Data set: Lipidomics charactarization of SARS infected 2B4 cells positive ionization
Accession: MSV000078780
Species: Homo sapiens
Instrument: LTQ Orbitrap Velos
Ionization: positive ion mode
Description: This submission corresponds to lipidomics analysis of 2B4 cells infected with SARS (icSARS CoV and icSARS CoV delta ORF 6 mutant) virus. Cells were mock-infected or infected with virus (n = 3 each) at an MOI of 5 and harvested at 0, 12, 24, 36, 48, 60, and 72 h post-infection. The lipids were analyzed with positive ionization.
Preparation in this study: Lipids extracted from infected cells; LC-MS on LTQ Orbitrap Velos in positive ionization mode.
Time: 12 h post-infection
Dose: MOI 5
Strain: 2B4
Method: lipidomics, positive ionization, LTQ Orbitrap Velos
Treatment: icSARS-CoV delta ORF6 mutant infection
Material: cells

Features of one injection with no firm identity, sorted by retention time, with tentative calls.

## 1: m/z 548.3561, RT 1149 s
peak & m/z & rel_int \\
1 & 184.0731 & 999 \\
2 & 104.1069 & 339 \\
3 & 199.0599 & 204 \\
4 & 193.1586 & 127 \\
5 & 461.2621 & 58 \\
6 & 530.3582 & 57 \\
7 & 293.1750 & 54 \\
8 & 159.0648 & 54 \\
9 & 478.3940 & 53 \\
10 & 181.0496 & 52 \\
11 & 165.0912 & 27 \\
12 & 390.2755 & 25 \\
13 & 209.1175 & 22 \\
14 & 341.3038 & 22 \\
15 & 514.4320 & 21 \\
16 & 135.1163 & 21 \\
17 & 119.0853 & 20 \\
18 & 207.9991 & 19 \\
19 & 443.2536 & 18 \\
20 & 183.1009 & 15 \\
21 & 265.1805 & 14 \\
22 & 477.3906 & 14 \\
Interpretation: Candidate ion formulas, none certain: C31H50NO7+ (81% of fragment height). Under C31H50NO7+: fragments: 199.0599 C9H11O5+, 193.1586 C13H21O+, 104.1069 C5H14NO+.

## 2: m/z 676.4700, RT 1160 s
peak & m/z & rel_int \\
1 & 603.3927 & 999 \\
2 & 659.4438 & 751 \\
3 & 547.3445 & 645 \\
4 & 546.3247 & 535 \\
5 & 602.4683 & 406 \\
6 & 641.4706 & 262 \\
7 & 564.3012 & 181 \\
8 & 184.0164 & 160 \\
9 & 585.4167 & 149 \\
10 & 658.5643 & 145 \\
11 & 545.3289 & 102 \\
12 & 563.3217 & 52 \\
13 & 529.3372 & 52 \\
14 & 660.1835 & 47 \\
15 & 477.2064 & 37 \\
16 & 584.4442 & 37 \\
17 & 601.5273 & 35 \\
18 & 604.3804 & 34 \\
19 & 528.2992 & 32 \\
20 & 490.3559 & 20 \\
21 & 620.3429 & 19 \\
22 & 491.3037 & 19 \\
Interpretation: Losses from the precursor: NH3 to 659.4438, C2H2O3 to 602.4683. Tentative composition C39H64NO8+. What was isolated is the M+2 isotope of that ion.

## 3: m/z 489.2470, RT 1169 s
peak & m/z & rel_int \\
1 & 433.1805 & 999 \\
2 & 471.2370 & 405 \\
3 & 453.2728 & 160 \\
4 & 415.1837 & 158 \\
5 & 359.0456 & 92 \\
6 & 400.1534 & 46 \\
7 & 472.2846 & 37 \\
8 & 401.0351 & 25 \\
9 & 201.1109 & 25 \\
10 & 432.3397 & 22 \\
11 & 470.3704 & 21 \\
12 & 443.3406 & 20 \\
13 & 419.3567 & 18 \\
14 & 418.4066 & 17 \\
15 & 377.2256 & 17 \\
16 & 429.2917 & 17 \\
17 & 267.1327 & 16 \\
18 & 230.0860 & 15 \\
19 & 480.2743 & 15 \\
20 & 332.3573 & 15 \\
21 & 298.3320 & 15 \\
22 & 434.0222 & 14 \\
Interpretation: Losses from the precursor: H2O to 471.2370. Tentative composition C27H37O8+. Another ion of the same compound would help confirm this. Some main peaks are unassigned, so the spectrum may be mixed.

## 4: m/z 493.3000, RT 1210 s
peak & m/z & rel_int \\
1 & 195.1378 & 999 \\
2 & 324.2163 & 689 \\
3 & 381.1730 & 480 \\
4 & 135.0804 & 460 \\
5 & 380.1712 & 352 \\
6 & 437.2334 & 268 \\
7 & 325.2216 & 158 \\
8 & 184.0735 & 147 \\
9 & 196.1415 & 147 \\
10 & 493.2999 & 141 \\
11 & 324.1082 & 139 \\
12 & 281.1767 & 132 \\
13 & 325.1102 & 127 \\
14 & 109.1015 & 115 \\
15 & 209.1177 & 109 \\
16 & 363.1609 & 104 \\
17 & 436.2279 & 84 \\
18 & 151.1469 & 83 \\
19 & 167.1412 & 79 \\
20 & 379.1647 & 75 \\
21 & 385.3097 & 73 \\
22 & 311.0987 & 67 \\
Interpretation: By mass alone: 135.0804 C9H11O+, 109.1015 C8H13+.

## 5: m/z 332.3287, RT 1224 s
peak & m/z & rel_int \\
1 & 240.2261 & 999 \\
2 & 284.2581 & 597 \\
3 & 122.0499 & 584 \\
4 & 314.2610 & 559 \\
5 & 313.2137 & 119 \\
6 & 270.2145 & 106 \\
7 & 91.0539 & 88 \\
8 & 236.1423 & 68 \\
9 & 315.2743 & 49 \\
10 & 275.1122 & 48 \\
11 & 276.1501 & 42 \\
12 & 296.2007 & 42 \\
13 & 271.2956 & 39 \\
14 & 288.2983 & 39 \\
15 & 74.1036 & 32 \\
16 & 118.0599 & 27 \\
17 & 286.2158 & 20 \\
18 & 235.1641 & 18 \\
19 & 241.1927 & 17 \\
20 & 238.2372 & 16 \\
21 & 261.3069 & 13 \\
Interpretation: Composition C23H42N+; not identified further. A better scan would help confirm this. Some main peaks are unassigned, so the spectrum may be mixed.

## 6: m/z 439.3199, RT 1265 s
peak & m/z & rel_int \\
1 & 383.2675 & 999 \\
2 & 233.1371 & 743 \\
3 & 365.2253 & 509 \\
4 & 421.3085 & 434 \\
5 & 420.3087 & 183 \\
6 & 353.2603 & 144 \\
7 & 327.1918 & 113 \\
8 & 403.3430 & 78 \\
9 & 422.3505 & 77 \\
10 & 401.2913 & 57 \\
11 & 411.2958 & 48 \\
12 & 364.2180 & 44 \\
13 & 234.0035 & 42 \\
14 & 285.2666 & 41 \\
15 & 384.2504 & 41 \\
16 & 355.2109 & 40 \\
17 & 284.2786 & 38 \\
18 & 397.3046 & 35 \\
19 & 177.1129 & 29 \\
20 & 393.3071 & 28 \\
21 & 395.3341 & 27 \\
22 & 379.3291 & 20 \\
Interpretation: Losses from the precursor: H2O to 421.3085. Tentative composition C29H43O3+. Some main peaks are unassigned, so the spectrum may be mixed.

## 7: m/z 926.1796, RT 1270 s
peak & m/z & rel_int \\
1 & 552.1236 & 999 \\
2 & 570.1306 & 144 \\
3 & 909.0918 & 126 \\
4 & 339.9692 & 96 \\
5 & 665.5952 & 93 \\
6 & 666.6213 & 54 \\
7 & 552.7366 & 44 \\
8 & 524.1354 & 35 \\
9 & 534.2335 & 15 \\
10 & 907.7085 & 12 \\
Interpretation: Tentative composition C28H47N7O20P3S+.

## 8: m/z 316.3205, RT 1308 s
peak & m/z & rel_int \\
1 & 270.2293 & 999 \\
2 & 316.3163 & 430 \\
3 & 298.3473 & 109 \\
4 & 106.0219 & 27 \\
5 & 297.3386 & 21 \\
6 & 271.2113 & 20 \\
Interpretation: Composition C19H42NO2+; not identified further. Some main peaks are unassigned, so the spectrum may be mixed.

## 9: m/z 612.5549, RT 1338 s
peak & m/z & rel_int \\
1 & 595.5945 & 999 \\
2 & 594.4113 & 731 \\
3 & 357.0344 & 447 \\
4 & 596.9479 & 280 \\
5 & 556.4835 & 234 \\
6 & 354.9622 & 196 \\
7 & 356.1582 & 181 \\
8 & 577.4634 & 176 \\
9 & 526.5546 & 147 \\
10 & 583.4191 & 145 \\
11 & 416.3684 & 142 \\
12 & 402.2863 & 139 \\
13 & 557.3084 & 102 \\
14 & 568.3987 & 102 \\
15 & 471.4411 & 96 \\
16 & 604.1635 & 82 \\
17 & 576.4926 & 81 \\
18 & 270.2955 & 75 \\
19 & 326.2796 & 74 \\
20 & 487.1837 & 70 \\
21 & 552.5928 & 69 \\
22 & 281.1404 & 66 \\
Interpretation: Losses from the precursor: C3H2O3 to 526.5546. Main product ions: 526.5546 C34H72NO2+, 471.4411 C29H59O4+. Tentative composition C37H74NO5+. Some main peaks are unassigned, so the spectrum may be mixed.

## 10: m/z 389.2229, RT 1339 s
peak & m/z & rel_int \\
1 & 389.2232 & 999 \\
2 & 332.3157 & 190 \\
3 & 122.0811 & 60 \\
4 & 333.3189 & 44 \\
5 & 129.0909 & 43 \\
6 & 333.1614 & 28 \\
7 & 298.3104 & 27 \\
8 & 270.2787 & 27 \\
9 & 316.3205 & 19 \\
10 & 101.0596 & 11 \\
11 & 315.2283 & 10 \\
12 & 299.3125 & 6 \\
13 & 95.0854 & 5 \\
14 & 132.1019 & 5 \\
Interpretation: Losses from the precursor: C4H8 to 333.1614. By mass alone: 129.0909 C7H13O2+, 122.0811 C4H12NO3+, 101.0596 C5H9O2+.

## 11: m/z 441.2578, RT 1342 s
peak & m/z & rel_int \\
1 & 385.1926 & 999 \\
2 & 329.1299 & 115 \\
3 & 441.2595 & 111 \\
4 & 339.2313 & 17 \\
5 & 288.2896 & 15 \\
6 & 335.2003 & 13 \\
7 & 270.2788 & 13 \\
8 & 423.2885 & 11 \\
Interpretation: Candidate ion formulas, none certain: C26H37N2O2S+ (82% of fragment height).

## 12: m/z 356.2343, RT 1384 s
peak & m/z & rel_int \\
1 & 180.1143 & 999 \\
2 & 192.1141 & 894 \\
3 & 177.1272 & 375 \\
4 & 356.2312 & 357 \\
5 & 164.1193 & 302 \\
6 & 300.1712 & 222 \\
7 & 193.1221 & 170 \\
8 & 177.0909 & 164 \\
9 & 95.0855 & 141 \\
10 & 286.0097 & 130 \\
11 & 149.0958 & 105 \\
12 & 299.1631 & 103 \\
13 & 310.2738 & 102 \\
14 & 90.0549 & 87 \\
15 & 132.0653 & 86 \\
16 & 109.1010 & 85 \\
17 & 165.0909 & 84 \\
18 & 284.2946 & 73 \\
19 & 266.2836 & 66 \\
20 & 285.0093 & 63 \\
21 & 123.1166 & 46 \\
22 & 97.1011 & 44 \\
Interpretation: Losses from the precursor: C4H8 to 300.1712. By mass alone: 149.0958 C10H13O+, 95.0855 C7H11+, 90.0549 C3H8NO2+.

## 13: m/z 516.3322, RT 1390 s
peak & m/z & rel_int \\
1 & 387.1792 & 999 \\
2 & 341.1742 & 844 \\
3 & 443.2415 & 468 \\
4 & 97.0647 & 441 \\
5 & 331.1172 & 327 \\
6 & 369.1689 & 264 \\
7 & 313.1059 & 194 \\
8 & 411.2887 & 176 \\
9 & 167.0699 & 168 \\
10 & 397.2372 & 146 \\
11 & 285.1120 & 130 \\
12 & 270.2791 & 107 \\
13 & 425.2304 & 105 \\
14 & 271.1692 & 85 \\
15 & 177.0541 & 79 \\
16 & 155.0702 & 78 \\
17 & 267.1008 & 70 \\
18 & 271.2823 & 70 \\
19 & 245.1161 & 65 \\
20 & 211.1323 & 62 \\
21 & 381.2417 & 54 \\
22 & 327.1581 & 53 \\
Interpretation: Assigned ions: 387.1792 C22H27O6+, 341.1742 C21H25O4+. C30H46NO6+; most likely C30H42O6 as [M+NH4]+. No structure assigned.

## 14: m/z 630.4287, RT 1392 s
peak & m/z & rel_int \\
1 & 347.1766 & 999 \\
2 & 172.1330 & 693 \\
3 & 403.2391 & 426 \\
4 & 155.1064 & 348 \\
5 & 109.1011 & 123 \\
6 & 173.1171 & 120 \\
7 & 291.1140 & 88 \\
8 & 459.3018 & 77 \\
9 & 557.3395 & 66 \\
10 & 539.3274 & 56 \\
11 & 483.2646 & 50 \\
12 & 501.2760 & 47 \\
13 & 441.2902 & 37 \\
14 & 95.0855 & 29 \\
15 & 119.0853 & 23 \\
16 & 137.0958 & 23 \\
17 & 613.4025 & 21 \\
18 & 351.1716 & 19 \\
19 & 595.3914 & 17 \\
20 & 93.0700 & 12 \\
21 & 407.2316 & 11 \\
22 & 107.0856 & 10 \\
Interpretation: Assigned ions: 403.2391 C24H36O3P+, 347.1766 C20H28O3P+, 172.1330 C9H18NO2+, 155.1064 C9H15O2+. Tentative composition C37H61NO5P+.

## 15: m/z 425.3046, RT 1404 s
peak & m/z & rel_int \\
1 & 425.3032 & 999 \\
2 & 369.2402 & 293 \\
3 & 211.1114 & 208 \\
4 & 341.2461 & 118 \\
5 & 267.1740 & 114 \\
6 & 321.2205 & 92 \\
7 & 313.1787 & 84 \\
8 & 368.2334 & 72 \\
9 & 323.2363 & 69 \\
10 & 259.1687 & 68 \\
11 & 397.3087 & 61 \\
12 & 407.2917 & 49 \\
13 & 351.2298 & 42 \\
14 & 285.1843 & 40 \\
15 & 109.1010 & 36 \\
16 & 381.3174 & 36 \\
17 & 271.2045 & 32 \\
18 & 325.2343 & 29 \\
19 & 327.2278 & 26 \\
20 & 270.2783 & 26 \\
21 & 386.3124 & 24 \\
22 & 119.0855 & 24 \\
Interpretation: Peaks explained: 341.2461 C23H33O2+, 321.2205 C23H29O+, 267.1740 C19H23O+, 211.1114 C15H15O+. Composition C28H41O3+; not identified further.

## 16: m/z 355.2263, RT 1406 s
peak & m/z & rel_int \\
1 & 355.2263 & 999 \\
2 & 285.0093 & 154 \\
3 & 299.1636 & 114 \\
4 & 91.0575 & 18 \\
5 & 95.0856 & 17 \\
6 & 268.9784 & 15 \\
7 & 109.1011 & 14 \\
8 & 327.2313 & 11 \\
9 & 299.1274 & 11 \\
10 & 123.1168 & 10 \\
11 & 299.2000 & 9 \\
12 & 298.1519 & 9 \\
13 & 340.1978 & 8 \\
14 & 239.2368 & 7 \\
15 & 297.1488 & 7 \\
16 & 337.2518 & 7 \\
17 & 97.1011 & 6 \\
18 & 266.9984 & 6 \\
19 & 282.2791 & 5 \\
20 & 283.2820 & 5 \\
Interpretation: Losses from the precursor: C4H8 to 299.1636. Fragment formulas: 327.2313 C22H31O2+, 299.2000 C20H27O2+, 299.1636 C19H23O3+, 123.1168 C9H15+, 109.1011 C8H13+, 95.0856 C7H11+. Tentative composition C23H31O3+.

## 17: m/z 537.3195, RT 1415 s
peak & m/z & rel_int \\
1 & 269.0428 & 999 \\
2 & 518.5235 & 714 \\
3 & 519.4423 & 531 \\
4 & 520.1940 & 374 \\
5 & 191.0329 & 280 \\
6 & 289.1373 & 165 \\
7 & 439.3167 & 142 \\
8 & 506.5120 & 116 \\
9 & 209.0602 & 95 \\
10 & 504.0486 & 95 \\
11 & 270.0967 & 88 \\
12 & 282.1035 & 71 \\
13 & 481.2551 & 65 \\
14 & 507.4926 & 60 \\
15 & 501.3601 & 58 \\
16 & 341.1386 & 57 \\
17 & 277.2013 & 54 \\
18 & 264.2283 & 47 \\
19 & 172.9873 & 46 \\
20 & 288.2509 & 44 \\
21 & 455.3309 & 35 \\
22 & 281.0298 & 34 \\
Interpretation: Tentative composition C33H45O6+. Some main peaks are unassigned, so the spectrum may be mixed.

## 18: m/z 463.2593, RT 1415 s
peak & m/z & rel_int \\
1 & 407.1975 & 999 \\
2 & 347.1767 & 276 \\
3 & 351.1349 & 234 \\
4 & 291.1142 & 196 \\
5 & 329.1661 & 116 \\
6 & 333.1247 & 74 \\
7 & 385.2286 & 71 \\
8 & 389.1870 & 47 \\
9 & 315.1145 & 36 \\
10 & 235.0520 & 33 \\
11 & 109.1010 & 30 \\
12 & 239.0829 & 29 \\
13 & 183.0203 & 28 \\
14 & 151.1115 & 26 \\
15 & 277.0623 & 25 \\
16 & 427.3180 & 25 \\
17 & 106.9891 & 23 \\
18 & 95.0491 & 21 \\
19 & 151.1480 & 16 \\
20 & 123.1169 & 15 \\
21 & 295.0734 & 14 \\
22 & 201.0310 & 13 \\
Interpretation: Losses from the precursor: C4H8 to 407.1975. Candidate ion formulas, none certain: C26H40O5P+ (94% of fragment height).

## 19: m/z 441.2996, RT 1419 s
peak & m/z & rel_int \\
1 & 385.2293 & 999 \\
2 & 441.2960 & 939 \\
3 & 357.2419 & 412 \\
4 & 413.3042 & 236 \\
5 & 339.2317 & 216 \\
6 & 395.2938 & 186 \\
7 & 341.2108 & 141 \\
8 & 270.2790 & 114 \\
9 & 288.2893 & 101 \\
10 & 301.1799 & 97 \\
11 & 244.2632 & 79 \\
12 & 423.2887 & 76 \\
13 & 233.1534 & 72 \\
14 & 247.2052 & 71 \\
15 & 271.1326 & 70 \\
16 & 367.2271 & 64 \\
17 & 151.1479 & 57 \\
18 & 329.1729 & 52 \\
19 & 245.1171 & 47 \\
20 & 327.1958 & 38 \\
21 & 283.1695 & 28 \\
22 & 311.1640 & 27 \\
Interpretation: Losses from the precursor: CO to 413.3042, CH2O2 to 395.2938. By mass alone: 151.1479 C11H19+.

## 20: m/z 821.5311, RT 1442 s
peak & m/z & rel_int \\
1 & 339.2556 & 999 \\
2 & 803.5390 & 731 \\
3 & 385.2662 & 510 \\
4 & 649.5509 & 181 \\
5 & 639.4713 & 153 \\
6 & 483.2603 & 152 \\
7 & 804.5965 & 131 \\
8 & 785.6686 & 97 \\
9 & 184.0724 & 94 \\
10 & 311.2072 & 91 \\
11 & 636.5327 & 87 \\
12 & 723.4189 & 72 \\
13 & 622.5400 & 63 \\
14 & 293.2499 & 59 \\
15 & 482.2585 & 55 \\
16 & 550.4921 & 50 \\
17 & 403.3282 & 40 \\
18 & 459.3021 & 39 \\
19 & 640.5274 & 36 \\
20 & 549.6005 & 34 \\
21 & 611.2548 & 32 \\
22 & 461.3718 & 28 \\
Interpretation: Assigned ions: 723.4189 C39H64O10P+, 311.2072 C14H31O7+. Tentative composition C46H78O10P+.

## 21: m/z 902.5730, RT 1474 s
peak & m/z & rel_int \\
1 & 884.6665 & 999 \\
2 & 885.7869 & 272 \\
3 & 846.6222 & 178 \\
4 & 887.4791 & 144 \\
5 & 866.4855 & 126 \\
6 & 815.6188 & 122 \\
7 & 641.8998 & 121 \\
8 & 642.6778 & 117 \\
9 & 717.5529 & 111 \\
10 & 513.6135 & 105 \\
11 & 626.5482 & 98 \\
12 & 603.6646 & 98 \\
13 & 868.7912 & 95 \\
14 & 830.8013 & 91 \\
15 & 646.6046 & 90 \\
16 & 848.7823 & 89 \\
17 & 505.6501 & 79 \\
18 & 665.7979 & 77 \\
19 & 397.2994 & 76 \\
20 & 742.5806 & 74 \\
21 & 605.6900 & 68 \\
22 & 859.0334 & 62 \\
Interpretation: Fragment formulas: 742.5806 C42H80NO9+, 626.5482 C41H72NO3+. Tentative composition C47H85NO13P+. Some main peaks are unassigned, so the spectrum may be mixed.

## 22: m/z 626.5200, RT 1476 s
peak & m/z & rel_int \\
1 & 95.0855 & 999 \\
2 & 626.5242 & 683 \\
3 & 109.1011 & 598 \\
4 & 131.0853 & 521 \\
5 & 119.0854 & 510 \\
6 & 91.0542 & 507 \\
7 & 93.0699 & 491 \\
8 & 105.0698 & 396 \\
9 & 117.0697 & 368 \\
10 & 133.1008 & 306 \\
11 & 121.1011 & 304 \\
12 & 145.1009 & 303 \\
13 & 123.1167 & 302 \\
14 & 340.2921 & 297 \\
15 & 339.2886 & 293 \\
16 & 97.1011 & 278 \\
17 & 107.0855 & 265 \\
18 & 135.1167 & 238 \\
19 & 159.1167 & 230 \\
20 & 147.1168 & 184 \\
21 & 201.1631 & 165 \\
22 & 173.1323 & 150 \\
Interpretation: By mass alone: 131.0853 C10H11+, 109.1011 C8H13+, 95.0855 C7H11+.
